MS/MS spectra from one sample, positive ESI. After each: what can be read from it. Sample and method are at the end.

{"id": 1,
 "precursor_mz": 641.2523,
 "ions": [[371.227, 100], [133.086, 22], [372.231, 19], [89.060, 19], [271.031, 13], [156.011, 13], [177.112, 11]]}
Small ions: 133.086 C6H13O3+, 89.060 C4H9O2+. Commonly read as 133.086 (polyethylene glycol unit), 89.060 (polyethylene glycol unit), though other structures fit. Elutes at 2.5 min.

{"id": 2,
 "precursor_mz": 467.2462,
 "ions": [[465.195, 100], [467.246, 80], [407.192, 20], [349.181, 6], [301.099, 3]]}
Ion formula probably C19H40NaO11+. This ion alone may not settle the call. Elutes at 2.7 min.

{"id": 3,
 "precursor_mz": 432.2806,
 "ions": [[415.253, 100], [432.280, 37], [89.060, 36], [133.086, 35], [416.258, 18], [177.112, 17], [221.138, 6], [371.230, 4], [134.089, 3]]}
Likely Nonaethylene glycol, OCCOCCOCCOCCOCCOCCOCCOCCOCCO (C18H38O10, [M+NH4]+). (p = 0.87). Elutes at 2.6 min.
Assigned peaks: 89.060 C4H9O2+; 133.086 C6H13O3+; 177.112 C8H17O4+; 221.138 C10H21O5+; 415.253 C18H39O10+ (loss of NH3); 432.280 precursor
Structure candidates for C18H38O10 [M+NH4]+, most likely first: Nonaethylene glycol, OCCOCCOCCOCCOCCOCCOCCOCCOCCO (0.87); none of these (0.13)

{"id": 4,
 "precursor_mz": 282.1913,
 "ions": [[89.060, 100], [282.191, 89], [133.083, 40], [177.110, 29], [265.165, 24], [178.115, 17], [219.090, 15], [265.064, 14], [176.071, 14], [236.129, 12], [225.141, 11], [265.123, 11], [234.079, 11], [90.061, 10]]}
Ion formula probably C12H28NO6+. Elutes at 2.5 min.

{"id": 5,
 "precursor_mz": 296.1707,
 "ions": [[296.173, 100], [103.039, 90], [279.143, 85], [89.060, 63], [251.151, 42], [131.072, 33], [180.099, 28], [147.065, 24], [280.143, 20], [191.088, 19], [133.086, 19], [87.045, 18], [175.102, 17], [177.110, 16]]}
Tentative formulas, best first: C12H26NO7+ (46% of fragment height). Assuming C12H26NO7+: assigned ions: 279.143 C12H23O7+, 147.065 C6H11O4+, 133.086 C6H13O3+, 103.039 C4H7O3+, 89.060 C4H9O2+. Precursor loses NH3 to 279.143. Elutes at 2.4 min.

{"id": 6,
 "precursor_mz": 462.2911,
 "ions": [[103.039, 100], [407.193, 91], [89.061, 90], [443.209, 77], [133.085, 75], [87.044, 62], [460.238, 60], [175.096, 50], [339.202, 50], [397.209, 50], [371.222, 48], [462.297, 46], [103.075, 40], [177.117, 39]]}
The ion is C19H44NO11+. A better scan would help confirm this. Much of the strong signal is not assigned to this ion. Elutes at 2.7 min.

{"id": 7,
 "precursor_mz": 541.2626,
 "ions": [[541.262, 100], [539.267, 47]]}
Ion formula probably C22H46KO12+. This ion alone may not settle the call. Elutes at 2.8 min.

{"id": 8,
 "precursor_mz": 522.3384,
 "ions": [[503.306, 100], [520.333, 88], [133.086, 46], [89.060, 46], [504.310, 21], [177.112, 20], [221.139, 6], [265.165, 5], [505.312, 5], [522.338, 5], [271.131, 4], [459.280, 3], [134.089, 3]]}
Small ions: 133.086 C6H13O3+, 89.060 C4H9O2+. Commonly read as 133.086 (polyethylene glycol unit), 89.060 (polyethylene glycol unit), though other structures fit. Elutes at 2.8 min.

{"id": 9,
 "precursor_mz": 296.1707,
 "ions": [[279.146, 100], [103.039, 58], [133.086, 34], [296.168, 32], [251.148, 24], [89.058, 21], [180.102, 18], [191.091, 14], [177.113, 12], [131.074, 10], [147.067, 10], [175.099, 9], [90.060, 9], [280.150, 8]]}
The ion is C12H26NO7+. (p = 0.98). Elutes at 2.5 min.
Assigned peaks: 103.039 C4H7O3+; 133.086 C6H13O3+; 177.113 C8H17O4+; 180.102 C10H14NO2+; 191.091 C8H15O5+; 296.168 precursor

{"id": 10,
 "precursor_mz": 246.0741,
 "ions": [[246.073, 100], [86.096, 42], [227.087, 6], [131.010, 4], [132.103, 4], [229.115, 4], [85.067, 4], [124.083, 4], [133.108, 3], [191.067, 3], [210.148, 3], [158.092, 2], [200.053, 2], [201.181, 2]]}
Ion formula probably C11H13NNaO4+. This ion alone may not settle the call. Elutes at 2.4 min.

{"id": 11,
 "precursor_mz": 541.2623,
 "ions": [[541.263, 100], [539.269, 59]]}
Ion formula probably C22H46KO12+. This ion alone may not settle the call. Elutes at 2.8 min.

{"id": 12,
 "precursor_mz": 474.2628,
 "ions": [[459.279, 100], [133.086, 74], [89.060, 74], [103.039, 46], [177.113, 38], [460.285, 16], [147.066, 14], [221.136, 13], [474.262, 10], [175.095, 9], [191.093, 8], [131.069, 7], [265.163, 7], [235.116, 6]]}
Small ions: 147.066 C7H7N4+, 133.086 C6H13O3+, 103.039 C4H7O3+, 89.060 C4H9O2+. Commonly read as 133.086 (polyethylene glycol unit), 89.060 (polyethylene glycol unit), though other structures fit. Elutes at 2.8 min.

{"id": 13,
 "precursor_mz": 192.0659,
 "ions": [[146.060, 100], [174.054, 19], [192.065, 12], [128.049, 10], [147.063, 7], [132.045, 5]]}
Tentatively (2-oxo-2,3-dihydro-1H-indol-3-yl)acetic acid, O=C(O)CC1C(O)=Nc2ccccc21 (C10H9NO3, [M+H]+). A better scan would help confirm this. (p = 0.53). Elutes at 2.5 min.
Assigned peaks: 128.049 C9H6N+ (loss of CH2O2 + H2O); 132.045 C8H6NO+ (loss of C2H4O2); 146.060 C9H8NO+ (loss of CH2O2); 192.065 precursor
Structure candidates for C10H9NO3 [M+H]+, most likely first: (2-oxo-2,3-dihydro-1H-indol-3-yl)acetic acid, O=C(O)CC1C(O)=Nc2ccccc21 (0.53); 5-hydroxyindole-3-acetic acid, O=C(O)Cc1c[nH]c2ccc(O)cc12 (0.04); none of these (0.43)

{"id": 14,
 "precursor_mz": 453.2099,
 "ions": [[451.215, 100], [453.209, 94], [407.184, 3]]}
The ion is C18H38KO10+. This ion alone may not settle the call. Elutes at 2.6 min.

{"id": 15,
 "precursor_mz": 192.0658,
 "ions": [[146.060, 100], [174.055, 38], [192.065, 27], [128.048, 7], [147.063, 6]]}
Likely (2-oxo-2,3-dihydro-1H-indol-3-yl)acetic acid, O=C(O)CC1C(O)=Nc2ccccc21 (C10H9NO3, [M+H]+). (p = 0.78). Elutes at 2.5 min.
Assigned peaks: 146.060 C9H8NO+ (loss of CH2O2); 174.055 C10H8NO2+ (loss of H2O); 192.065 precursor
Structure candidates for C10H9NO3 [M+H]+, most likely first: (2-oxo-2,3-dihydro-1H-indol-3-yl)acetic acid, O=C(O)CC1C(O)=Nc2ccccc21 (0.78); 4-hydroxy-1,2-dihydroquinoline-2-carboxylic acid, O=C(O)C1C=C(O)c2ccccc2N1 (0.03); none of these (0.19)

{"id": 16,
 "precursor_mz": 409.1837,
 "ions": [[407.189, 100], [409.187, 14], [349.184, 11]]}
Ion formula probably C16H34KO9+. This ion alone may not settle the call. Much of the strong signal is not assigned to this ion. Elutes at 2.5 min.

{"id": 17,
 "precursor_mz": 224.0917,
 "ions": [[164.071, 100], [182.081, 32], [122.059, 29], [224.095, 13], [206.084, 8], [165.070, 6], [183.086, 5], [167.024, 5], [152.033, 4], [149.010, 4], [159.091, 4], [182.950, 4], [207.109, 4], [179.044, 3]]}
Ion formula probably C11H14NO4+. A better scan would help confirm this. (p = 0.84). Elutes at 2.4 min.
Assigned peaks: 164.071 C9H10NO2+ (loss of C2H4O2); 182.081 C9H12NO3+ (loss of C2H2O)

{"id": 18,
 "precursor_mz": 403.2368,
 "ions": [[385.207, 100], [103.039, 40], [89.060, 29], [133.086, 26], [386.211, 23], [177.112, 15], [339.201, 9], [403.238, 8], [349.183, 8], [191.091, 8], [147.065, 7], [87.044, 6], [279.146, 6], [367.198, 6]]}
Reads as magnesium adduct ion (MgC14H36N4O6Na+). (p = 0.73). Elutes at 2.6 min.

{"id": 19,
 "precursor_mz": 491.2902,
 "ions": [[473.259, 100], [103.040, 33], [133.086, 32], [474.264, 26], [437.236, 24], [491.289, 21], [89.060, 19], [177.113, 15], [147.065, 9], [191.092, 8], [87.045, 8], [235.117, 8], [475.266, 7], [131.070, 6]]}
Ion formula probably C28H44O5P+. The call may need more than this one scan. Elutes at 2.8 min.

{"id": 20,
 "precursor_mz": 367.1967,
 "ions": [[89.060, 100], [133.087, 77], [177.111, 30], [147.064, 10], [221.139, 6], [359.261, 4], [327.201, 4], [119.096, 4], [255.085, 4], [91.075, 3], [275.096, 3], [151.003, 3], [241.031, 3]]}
C16H31O9+; most likely C16H30O9 as [M+H]+. No structure assigned. (p = 0.82). Elutes at 2.5 min.
Assigned peaks: 89.060 C4H9O2+; 133.087 C6H13O3+; 177.111 C8H17O4+; 221.139 C10H21O5+
Structure candidates for C16H30O9 [M+H]+, most likely first: O=C1COCCOCCOCCOCCOCCOCCOCCO1 (in silico) (0.11); none of these (0.89)

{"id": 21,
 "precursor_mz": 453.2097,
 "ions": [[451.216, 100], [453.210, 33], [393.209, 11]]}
The ion is C18H38KO10+. This ion alone may not settle the call. Much of the strong signal is not assigned to this ion. Elutes at 2.6 min.

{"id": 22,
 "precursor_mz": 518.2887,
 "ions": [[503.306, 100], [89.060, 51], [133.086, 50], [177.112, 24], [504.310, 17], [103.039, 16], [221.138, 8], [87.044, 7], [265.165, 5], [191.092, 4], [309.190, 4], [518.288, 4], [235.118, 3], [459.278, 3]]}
Small ions: 133.086 C6H13O3+, 103.039 C4H7O3+, 89.060 C4H9O2+, 87.044 C4H7O2+. Commonly read as 133.086 (polyethylene glycol unit), 89.060 (polyethylene glycol unit), though other structures fit. Elutes at 2.9 min.

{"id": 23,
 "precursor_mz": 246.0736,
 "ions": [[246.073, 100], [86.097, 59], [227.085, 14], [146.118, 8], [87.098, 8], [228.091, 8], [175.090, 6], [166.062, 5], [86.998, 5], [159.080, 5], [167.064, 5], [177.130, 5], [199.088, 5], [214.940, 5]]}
Ion formula probably C11H13NNaO4+. This ion alone may not settle the call. Elutes at 2.4 min.

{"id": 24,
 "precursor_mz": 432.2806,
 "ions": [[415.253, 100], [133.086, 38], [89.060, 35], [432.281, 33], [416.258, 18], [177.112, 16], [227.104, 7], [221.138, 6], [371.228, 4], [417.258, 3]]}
Likely Nonaethylene glycol, OCCOCCOCCOCCOCCOCCOCCOCCOCCO (C18H38O10, [M+NH4]+). Class: Organooxygen compounds. (p = 0.87). Elutes at 2.6 min.
Assigned peaks: 89.060 C4H9O2+; 133.086 C6H13O3+; 177.112 C8H17O4+; 221.138 C10H21O5+; 415.253 C18H39O10+ (loss of NH3); 432.281 precursor
Structure candidates for C18H38O10 [M+NH4]+, most likely first: Nonaethylene glycol, OCCOCCOCCOCCOCCOCCOCCOCCOCCO (0.87); none of these (0.13)

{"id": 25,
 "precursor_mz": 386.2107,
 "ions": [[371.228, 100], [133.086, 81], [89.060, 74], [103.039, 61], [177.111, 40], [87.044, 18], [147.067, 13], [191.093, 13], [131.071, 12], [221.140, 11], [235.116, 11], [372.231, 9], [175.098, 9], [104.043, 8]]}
Reads as magnesium adduct ion (MgC13H34N2O9+). (p = 0.74). Elutes at 2.6 min.

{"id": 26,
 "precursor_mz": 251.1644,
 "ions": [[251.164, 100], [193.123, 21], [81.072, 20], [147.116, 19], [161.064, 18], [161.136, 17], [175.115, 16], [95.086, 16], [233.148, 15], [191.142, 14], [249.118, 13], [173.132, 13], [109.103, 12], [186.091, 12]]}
The ion is C15H23O3+. Elutes at 2.8 min.

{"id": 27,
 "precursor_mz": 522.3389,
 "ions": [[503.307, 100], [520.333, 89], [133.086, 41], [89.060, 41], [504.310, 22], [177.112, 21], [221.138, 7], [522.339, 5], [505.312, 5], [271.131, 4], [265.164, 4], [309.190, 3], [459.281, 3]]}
Small ions: 133.086 C6H13O3+, 89.060 C4H9O2+. Commonly read as 133.086 (polyethylene glycol unit), 89.060 (polyethylene glycol unit), though other structures fit. Elutes at 2.8 min.

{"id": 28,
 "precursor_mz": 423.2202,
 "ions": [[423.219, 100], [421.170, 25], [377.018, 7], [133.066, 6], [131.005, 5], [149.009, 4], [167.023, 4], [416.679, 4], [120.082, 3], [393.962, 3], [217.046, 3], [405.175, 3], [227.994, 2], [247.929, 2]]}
Ion formula probably C26H32ClN2O+. A better scan would help confirm this. Elutes at 2.6 min.

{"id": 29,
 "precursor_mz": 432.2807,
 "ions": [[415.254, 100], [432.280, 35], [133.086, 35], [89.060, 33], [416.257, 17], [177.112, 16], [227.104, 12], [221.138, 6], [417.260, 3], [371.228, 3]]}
Likely Nonaethylene glycol, OCCOCCOCCOCCOCCOCCOCCOCCOCCO (C18H38O10, [M+NH4]+). Class: Organooxygen compounds. (p = 0.87). Elutes at 2.6 min.
Assigned peaks: 89.060 C4H9O2+; 133.086 C6H13O3+; 177.112 C8H17O4+; 221.138 C10H21O5+; 415.254 C18H39O10+ (loss of NH3); 432.280 precursor
Structure candidates for C18H38O10 [M+NH4]+, most likely first: Nonaethylene glycol, OCCOCCOCCOCCOCCOCCOCCOCCOCCO (0.87); none of these (0.13)

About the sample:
Sample origin: Homo sapiens
Acquired on: maXis
Study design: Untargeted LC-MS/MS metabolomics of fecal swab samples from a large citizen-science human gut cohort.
Material: feces
Extract: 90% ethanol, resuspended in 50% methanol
Clinical group: unhealthy (not otherwise specified)
Dataset: AmericanGut3K dataset
